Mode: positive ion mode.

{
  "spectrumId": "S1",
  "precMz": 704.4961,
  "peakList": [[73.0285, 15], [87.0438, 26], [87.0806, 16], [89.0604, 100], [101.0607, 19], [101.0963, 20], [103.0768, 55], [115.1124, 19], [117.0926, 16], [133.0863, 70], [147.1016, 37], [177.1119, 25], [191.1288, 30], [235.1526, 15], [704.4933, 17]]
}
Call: By mass alone: 117.0926 C6H13O2+, 103.0768 C5H11O2+, 101.0607 C5H9O2+, 89.0604 C4H9O2+, 87.0438 C4H7O2+, 73.0285 C3H5O2+. Formula candidates: C37H70NO11+ (score 0.37, explains 95%). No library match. The spectrum may be mixed. Retention time: 186 s. Collision energy 20.

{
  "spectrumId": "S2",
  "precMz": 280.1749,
  "peakList": [[79.0550, 10, "C6H7+"], [81.0704, 23, "C6H9+"], [85.0287, 14, "C4H5O2+"], [95.0861, 34, "C7H11+"], [109.0662, 11, "C7H9O+"], [123.0810, 100, "C8H11O+"], [124.0845, 10], [137.0599, 23, "C8H9O2+"], [138.0643, 23], [151.0753, 33, "C9H11O2+"], [155.0708, 17], [156.0732, 17], [169.0867, 26, "C9H13O3+"], [173.0829, 10], [187.0970, 18, "C9H15O4+"], [227.1281, 61, "C12H19O4+"], [228.1325, 12], [243.1248, 10], [245.1400, 20, "C12H21O5+"]]
}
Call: C12H26NO6+; most likely C12H22O6 as [M+NH4]+. No structure assigned. Another ion of the same compound would help confirm this. (p = 0.87). Retention time: 189 s. Collision energy 20.

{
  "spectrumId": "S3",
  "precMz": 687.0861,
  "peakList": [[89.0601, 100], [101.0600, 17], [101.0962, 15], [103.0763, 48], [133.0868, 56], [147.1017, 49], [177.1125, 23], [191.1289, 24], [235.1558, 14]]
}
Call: By mass alone: 103.0763 C5H11O2+, 89.0601 C4H9O2+. Formula candidates: C30H23O19+ (score 0.21, explains 100%); C23H27O24+ (score 0.19, explains 100%); C21H28NaO24+ (score 0.14, explains 100%). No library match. The spectrum may be mixed. Retention time: 186 s. Collision energy 20.

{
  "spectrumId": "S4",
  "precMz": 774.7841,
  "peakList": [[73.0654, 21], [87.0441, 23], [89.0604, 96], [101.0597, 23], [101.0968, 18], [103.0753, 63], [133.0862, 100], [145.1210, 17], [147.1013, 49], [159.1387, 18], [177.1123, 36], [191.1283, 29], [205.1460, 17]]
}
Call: By mass alone: 89.0604 C4H9O2+, 87.0441 C4H7O2+. No formula scored well. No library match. The spectrum may be mixed. Retention time: 187 s. Collision energy 20.

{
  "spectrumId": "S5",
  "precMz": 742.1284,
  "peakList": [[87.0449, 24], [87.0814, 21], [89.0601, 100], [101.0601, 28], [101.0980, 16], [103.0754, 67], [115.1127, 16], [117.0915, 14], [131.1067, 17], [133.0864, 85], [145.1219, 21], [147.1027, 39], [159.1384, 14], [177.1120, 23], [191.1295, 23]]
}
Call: By mass alone: 147.1027 C7H15O3+, 115.1127 C7H15O+, 89.0601 C4H9O2+, 87.0814 C5H11O+, 87.0449 C4H7O2+. No formula scored well. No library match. The spectrum may be mixed. Retention time: 186 s. Collision energy 20.

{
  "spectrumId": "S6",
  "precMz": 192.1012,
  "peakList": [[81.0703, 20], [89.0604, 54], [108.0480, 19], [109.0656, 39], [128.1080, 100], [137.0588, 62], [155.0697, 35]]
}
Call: By mass alone: 128.1080 C7H14NO+, 89.0604 C4H9O2+, 81.0703 C6H9+. No formula scored well. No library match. Retention time: 190 s. Collision energy 20.

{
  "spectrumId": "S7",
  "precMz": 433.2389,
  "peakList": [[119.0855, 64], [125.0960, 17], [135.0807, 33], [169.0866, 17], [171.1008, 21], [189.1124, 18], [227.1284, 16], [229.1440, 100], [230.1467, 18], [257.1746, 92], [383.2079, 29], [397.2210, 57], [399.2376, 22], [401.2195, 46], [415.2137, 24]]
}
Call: Precursor loses 2 H2O to 397.2210. By mass alone: 119.0855 C9H11+. No formula scored well. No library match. Retention time: 191 s. Collision energy 20.

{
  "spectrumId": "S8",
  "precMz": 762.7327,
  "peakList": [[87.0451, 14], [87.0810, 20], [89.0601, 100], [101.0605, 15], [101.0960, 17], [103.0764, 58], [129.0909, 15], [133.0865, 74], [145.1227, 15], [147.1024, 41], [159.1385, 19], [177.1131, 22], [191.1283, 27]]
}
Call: By mass alone: 103.0764 C5H11O2+, 101.0605 C5H9O2+, 89.0601 C4H9O2+, 87.0451 C4H7O2+. No formula scored well. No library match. The spectrum may be mixed. Retention time: 189 s. Collision energy 20.

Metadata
Organism: Homo sapiens
Instrument: Bruker Impact II QqTOF
Sample: material: serum; clinical group: decompensated NAFLD-related cirrhosis; method: HILIC; SeQuant ZIC-pHILIC Column; Bruker Impact II QqTOF; chromatography: HILIC; SeQuant ZIC-pHILIC Column
Study: Cirrhosis-related metabolomics study
Repository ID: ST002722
